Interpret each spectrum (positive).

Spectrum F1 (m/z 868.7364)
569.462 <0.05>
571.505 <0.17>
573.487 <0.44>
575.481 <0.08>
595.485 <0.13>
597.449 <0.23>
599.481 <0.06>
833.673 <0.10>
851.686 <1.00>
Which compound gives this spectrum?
Composition C55H98NO6+; not identified further. This scan alone may not settle the call. Much of the strong signal is not assigned to this ion. Eluted at 26.3 min.

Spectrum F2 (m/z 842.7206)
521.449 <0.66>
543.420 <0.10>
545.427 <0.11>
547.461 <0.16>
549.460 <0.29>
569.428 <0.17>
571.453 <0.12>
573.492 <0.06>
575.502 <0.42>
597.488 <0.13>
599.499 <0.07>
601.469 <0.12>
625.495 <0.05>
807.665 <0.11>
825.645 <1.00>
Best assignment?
Composition C53H96NO6+; not identified further. This scan alone may not settle the call. Much of the strong signal is not assigned to this ion. Eluted at 26.4 min.

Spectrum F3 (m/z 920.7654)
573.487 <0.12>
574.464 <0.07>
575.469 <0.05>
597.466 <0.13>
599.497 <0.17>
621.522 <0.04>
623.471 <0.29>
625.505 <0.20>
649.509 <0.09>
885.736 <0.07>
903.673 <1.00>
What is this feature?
Tentative composition C59H102NO6+. Much of the strong signal is not assigned to this ion. Eluted at 26.4 min.

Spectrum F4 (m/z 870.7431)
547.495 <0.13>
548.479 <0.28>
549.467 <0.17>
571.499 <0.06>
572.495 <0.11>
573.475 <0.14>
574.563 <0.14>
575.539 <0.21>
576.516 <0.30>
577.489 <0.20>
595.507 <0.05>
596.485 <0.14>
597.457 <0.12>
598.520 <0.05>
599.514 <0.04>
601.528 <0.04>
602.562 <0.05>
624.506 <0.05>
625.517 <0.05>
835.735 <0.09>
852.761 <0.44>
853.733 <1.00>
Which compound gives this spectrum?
Tentative composition C55H98NO6+. The selected precursor is its M+2 isotope peak. Eluted at 26.4 min.

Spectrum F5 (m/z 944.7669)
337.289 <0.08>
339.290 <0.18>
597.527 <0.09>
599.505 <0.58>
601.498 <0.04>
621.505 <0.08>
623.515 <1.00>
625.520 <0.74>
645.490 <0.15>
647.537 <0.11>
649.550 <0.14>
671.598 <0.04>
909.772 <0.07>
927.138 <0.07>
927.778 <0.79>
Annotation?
Composition C61H102NO6+; not identified further. Eluted at 26.5 min.

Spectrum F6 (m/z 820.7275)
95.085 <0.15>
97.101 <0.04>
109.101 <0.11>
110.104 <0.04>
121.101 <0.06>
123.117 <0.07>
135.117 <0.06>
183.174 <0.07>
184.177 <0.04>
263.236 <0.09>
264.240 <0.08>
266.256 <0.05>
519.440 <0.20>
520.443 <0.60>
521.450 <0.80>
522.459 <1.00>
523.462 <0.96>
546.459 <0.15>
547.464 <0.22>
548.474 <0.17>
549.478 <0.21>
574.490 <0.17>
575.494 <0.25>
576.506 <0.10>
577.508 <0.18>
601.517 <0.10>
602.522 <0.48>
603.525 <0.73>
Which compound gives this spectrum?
Tentative composition C51H96NO6+. The selected precursor is its M+2 isotope peak. Eluted at 26.5 min.

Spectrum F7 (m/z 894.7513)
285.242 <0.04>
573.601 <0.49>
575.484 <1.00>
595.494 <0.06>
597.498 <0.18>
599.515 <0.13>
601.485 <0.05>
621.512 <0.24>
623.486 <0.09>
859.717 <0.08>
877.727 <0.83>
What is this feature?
Mass differences fit NH3 to 877.727. Composition C57H100NO6+; not identified further. Eluted at 26.5 min.

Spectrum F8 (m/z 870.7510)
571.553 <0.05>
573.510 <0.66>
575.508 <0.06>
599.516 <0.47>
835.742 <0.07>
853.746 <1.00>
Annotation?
Tentative composition C55H100NO6+. Eluted at 26.6 min.

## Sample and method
Sample origin: Homo sapiens
Sample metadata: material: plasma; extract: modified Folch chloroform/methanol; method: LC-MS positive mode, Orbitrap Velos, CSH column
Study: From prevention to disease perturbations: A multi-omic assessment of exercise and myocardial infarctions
